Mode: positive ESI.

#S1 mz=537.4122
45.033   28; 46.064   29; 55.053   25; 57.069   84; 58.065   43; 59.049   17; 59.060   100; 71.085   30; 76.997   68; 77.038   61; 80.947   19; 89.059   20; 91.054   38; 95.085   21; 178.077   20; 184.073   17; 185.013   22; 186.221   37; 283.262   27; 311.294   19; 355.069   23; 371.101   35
By mass alone: 91.054 C7H7+. Commonly read as 91.054 (benzyl or tropylium), though other structures fit. Retention 20.8 min.

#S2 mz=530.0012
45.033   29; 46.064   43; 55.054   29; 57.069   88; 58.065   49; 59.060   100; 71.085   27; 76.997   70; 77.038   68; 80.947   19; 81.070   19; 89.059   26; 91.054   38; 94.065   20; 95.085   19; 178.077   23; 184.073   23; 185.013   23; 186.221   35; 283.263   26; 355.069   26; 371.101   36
By mass alone: 94.065 C6H8N+, 91.054 C7H7+, 81.070 C6H9+, 58.065 C3H8N+. Commonly read as 91.054 (benzyl or tropylium), though other structures fit. Retention 20.8 min.

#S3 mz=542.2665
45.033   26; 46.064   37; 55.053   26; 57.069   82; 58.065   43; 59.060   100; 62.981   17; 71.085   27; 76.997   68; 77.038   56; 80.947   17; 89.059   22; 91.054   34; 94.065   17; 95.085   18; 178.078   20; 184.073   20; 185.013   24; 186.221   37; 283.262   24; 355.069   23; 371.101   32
By mass alone: 94.065 C6H8N+, 91.054 C7H7+, 71.085 C5H11+, 58.065 C3H8N+. Commonly read as 91.054 (benzyl or tropylium), though other structures fit. Retention 20.9 min.

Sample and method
Organism listed for the study: Water
This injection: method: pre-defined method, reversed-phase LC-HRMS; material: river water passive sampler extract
